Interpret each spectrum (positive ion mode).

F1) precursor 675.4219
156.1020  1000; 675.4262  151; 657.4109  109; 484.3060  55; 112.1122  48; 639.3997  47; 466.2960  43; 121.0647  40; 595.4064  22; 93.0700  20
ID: Mass differences fit H2O to 657.4109. Ranked ion formulas (unconfirmed): C37H59N2O9+, score 0.78. The first would be C37H58N2O9 as [M+H]+. Assuming C37H59N2O9+: fragments: 657.4109 C37H57N2O8+, 639.3997 C37H55N2O7+, 484.3060 C29H42NO5+, 466.2960 C29H40NO4+, 156.1020 C8H14NO2+, 121.0647 C8H9O+, 112.1122 C7H14N+. Observed at 426 s.

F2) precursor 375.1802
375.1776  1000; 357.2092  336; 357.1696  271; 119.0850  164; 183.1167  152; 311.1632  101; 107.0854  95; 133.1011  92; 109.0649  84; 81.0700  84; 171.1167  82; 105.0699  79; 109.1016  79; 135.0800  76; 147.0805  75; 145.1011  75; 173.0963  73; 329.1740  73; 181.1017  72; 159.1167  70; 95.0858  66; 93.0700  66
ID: Mass differences fit H2O to 357.1696, CH2O2 to 329.1740, CH2O2 + H2O to 311.1632. Small ions: 171.1167 C13H15+, 159.1167 C12H15+, 145.1011 C11H13+, 135.0800 C9H11O+, 133.1011 C10H13+, 109.1016 C8H13+, 109.0649 C7H9O+, 107.0854 C8H11+, 105.0699 C8H9+, 95.0858 C7H11+, 93.0700 C7H9+, 81.0700 C6H9+. Observed at 427 s.

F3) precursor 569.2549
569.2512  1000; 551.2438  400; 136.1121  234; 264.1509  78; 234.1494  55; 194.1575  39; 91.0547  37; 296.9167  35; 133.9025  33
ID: Mass differences fit H2O to 551.2438. Small ions: 136.1121 C9H14N+. Observed at 412 s.

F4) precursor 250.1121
182.0495  1000 = C6H8N5S+; 250.1120  566 = precursor; 194.0495  174 = C7H8N5S+; 134.0462  48 = C5H4N5+; 165.0229  23
ID: Tentatively N-(3-methylbut-2-enyl)-2-methylsulfanyl-7H-purin-6-amine, CSc1nc(NCC=C(C)C)c2[nH]cnc2n1 (C11H15N5S, [M+H]+). Confidence 0.61. Observed at 430 s.
Structure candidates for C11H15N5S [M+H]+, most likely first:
  N-(3-methylbut-2-enyl)-2-methylsulfanyl-7H-purin-6-amine, CSc1nc(NCC=C(C)C)c2[nH]cnc2n1, p=0.61
  other, p=0.39

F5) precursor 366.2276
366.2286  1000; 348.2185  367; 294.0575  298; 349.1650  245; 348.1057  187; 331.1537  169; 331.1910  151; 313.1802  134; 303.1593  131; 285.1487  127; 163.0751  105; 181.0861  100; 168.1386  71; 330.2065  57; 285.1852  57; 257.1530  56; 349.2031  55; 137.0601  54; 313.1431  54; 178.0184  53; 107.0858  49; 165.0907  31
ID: Ion formula probably C20H32NO5+. Observed at 413 s.

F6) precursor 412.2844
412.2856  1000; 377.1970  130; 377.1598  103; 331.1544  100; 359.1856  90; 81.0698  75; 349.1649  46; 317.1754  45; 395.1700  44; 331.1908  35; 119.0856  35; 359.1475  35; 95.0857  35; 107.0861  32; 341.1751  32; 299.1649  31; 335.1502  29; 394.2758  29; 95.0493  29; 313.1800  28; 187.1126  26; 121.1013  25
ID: Ion formula probably C26H38NO3+. Observed at 414 s.

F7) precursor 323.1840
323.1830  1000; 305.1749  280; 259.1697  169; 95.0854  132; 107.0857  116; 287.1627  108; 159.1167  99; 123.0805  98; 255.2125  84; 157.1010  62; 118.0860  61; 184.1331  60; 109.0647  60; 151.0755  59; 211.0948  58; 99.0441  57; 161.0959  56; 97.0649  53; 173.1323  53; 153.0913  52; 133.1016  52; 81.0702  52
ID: Mass differences fit 2 H2O to 287.1627. Small ions: 173.1323 C13H17+, 159.1167 C12H15+, 157.1010 C12H13+, 153.0913 C9H13O2+, 151.0755 C9H11O2+, 133.1016 C10H13+, 123.0805 C8H11O+, 118.0860 C5H12NO2+, 109.0647 C7H9O+, 107.0857 C8H11+, 99.0441 C5H7O2+, 97.0649 C6H9O+, 95.0854 C7H11+, 81.0702 C6H9+. Observed at 435 s.

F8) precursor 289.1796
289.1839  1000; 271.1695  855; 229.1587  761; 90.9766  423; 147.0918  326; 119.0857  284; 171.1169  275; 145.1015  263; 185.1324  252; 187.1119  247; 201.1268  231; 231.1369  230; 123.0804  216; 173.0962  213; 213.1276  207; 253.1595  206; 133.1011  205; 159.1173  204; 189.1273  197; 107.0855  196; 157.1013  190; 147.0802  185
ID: Mass differences fit H2O to 271.1695, C2H4O2 to 229.1587. Small ions: 171.1169 C13H15+, 157.1013 C12H13+, 147.0802 C10H11O+, 145.1015 C11H13+, 133.1011 C10H13+, 123.0804 C8H11O+, 119.0857 C9H11+, 107.0855 C8H11+. Observed at 427 s.

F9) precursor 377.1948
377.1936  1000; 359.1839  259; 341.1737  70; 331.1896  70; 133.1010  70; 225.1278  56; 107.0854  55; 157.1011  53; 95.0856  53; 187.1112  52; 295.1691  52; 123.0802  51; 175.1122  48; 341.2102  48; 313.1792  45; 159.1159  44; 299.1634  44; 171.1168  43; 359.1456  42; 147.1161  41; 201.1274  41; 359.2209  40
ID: Mass differences fit H2O to 359.1839, 2 H2O to 341.1737, CH2O2 to 331.1896, CH2O2 + H2O to 313.1792. Small ions: 171.1168 C13H15+, 157.1011 C12H13+, 133.1010 C10H13+, 123.0802 C8H11O+, 107.0854 C8H11+, 95.0856 C7H11+. Observed at 424 s.

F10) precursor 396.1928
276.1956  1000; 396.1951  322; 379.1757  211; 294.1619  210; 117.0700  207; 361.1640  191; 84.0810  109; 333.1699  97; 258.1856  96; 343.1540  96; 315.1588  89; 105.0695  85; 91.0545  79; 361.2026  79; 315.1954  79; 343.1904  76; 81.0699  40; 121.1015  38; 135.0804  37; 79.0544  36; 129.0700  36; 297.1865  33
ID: Small ions: 117.0700 C9H9+, 105.0695 C8H9+, 91.0545 C7H7+, 84.0810 C5H10N+. Observed at 423 s.

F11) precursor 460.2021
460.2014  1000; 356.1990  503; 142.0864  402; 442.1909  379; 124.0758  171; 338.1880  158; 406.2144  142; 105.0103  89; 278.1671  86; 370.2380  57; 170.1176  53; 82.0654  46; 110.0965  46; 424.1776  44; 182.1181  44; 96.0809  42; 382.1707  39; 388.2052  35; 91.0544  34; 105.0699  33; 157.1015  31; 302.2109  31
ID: Mass differences fit H2O to 442.1909. Small ions: 170.1176 C9H16NO2+, 157.1015 C12H13+, 142.0864 C7H12NO2+, 124.0758 C7H10NO+, 110.0965 C7H12N+, 105.0699 C8H9+, 96.0809 C6H10N+, 91.0544 C7H7+, 82.0654 C5H8N+. Observed at 437 s.

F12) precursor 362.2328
362.2346  1000 = precursor; 136.1122  371 = C9H14N+; 178.1225  342 = C11H16NO+; 344.2233  339; 93.0699  332 = C7H9+; 206.1540  223 = C13H20NO+; 107.0855  206 = C8H11+; 345.1711  197; 95.0856  173 = C7H11+; 162.1278  166 = C11H16N+; 119.0856  149 = C9H11+; 174.1277  148 = C12H16N+; 147.0805  142 = C10H11O+; 121.1015  141 = C9H13+; 161.0961  135 = C11H13O+; 111.0803  132 = C7H11O+; 91.0543  130 = C7H7+; 150.1282  126 = C10H16N+; 327.1580  116; 124.1121  112 = C8H14N+; 192.1378  107 = C12H18NO+; 344.1877  100
ID: Likely formula C21H31NO4 ([M+H]+, ion C21H32NO4+). Confidence 0.82. Observed at 414 s.

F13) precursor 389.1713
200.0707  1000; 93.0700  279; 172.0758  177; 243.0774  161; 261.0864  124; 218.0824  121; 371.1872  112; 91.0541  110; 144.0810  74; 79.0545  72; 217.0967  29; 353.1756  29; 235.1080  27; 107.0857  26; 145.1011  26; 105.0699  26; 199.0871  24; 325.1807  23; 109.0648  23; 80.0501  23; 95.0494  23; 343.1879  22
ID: Small ions: 144.0810 C10H10N+, 93.0700 C7H9+, 91.0541 C7H7+, 79.0545 C6H7+. Ranked ion formulas (unconfirmed): C20H25N2O6+, score 0.12. Observed at 440 s.

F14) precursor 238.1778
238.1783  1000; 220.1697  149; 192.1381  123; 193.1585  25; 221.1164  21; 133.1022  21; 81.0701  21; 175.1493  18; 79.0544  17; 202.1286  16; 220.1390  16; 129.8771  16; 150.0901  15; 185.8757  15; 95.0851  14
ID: The ion is C12H25NNaO2+. Another ion of the same compound would help confirm this. Observed at 407 s.

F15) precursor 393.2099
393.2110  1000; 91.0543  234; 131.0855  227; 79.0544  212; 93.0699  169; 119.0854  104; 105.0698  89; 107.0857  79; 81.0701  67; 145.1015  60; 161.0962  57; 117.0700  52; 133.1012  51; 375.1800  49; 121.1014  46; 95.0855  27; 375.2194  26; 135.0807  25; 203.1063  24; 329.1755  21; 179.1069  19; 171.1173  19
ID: Ranked ion formulas (unconfirmed): C22H33O4S+, score 0.84. Assuming C22H33O4S+: peaks explained: 329.1755 C20H25O4+, 203.1063 C13H15O2+, 179.1069 C11H15O2+, 171.1173 C13H15+, 161.0962 C11H13O+, 145.1015 C11H13+, 135.0807 C9H11O+, 133.1012 C10H13+, 131.0855 C10H11+, 121.1014 C9H13+, 119.0854 C9H11+, 117.0700 C9H9+, 107.0857 C8H11+, 105.0698 C8H9+, 95.0855 C7H11+, 93.0699 C7H9+, 91.0543 C7H7+, 81.0701 C6H9+, 79.0544 C6H7+. Observed at 406 s.

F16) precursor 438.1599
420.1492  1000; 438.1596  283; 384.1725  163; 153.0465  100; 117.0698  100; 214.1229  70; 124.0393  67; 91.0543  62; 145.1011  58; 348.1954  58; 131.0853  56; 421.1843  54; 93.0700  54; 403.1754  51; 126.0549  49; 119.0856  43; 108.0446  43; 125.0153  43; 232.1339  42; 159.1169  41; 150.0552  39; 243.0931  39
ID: Mass differences fit H2O to 420.1492. Small ions: 145.1011 C11H13+, 131.0853 C10H11+, 124.0393 C6H6NO2+, 117.0698 C9H9+, 93.0700 C7H9+, 91.0543 C7H7+. Ranked ion formulas (unconfirmed): C23H30Cl2NO3+, score 0.09. Observed at 413 s.

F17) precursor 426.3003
426.3005  1000 = precursor; 408.3125  281; 225.1642  209 = C17H21+; 178.1591  130 = C12H20N+; 107.0855  108 = C8H11+; 127.1117  101 = C8H15O+; 237.1643  91 = C18H21+; 109.1012  90 = C8H13+; 95.0857  84 = C7H11+; 148.1121  79 = C10H14N+; 93.0699  77 = C7H9+; 145.1012  73 = C11H13+; 348.2897  72; 223.1490  71 = C17H19+; 211.1480  64 = C16H19+; 330.2775  57; 119.0856  55 = C9H11+; 81.0700  55 = C6H9+; 155.1066  54 = C9H15O2+; 209.1321  50 = C16H17+; 121.1013  47 = C9H13+; 143.0855  47 = C11H11+
ID: Ion formula probably C27H40NO3+. This spectrum alone may not be enough to confirm it. Confidence 0.72. Observed at 434 s.

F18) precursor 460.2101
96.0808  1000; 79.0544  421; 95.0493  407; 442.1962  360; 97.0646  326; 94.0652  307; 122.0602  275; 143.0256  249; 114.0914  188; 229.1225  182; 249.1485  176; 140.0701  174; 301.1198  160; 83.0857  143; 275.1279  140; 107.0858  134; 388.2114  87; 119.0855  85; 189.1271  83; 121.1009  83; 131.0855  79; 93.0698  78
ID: Ranked ion formulas (unconfirmed): C21H35NO8P+, score 0.86. Assuming C21H35NO8P+: fragments: 301.1198 C14H22O5P+, 275.1279 C16H19O4+, 249.1485 C15H21O3+, 229.1225 C15H17O2+, 189.1271 C13H17O+, 140.0701 C7H10NO2+, 131.0855 C10H11+, 122.0602 C7H8NO+, 121.1009 C9H13+, 119.0855 C9H11+, 114.0914 C6H12NO+, 107.0858 C8H11+, 97.0646 C6H9O+, 96.0808 C6H10N+, 95.0493 C6H7O+, 94.0652 C6H8N+, 93.0698 C7H9+, 83.0857 C6H11+, 79.0544 C6H7+. Observed at 421 s.

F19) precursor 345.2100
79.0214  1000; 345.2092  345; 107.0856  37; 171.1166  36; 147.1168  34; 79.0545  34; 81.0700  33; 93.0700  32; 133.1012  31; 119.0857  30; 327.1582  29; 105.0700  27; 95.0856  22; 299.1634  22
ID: Ranked ion formulas (unconfirmed): C18H33O4S+, score 0.20. Observed at 436 s.

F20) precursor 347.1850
347.1839  1000 = precursor; 329.1736  351; 287.1656  182; 283.1699  157 = C19H23O2+; 301.1801  136 = C19H25O3+; 311.1643  118 = C20H23O3+; 119.0854  95 = C9H11+; 269.1533  55 = C18H21O2+; 95.0856  51 = C7H11+; 329.2094  50; 171.1169  46 = C13H15+; 329.1389  45; 187.1124  44 = C13H15O+; 109.1013  43 = C8H13+; 95.0493  43 = C6H7O+; 83.0492  42 = C5H7O+; 133.1013  42 = C10H13+; 105.0702  42 = C8H9+; 109.0646  42 = C7H9O+; 173.1329  40 = C13H17+; 241.1583  40 = C17H21O+; 169.1018  39 = C13H13+
ID: The ion is C20H27O5+. Confidence 0.99. Observed at 429 s.

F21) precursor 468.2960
468.2959  1000 = precursor; 432.2742  826 = C25H38NO5+; 450.2836  685; 414.2649  80 = C25H36NO4+; 98.0965  69 = C6H12N+; 432.2151  30; 95.0855  27; 206.1542  27; 433.2284  26; 415.2147  23; 433.1785  22; 387.1773  22; 135.1172  21; 164.1428  21; 159.1173  21; 107.0854  21; 95.0489  20; 109.0652  20; 145.1010  19; 369.1678  18; 218.1023  17; 111.0809  17
ID: Likely formula C25H41NO7 ([M+H]+, ion C25H42NO7+). Confidence 0.85. Observed at 410 s.

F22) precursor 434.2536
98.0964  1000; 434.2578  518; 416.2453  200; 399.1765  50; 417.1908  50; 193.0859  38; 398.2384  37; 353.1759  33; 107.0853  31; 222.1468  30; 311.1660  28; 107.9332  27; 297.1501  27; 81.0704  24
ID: Small ions: 98.0964 C6H12N+. Ranked ion formulas (unconfirmed): C24H36NO6+, score 0.94. The first would be C24H35NO6 as [M+H]+. Observed at 420 s.

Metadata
Source given for the study: environmental samples
Instrument: Q Exactive
Preparation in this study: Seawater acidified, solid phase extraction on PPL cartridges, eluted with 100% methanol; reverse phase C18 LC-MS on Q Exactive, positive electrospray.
Extract: solid phase extraction (PPL), methanol
Method: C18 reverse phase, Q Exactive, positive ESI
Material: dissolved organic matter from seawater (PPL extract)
Title: Lab ETNP 2017 and 2018
Keywords: DOM, marine metabolomes
Accession: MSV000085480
